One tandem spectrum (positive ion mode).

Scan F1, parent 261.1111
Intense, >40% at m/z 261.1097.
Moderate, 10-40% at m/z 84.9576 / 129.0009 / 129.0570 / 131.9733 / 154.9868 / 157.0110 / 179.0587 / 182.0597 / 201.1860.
Tentative composition C13H18NaO4+. This ion alone may not settle the call. Some main peaks are unassigned, so the spectrum may be mixed. Eluted at 105 s.

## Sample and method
Mass spectrometer: maXis
Run details: run type: blank
Title: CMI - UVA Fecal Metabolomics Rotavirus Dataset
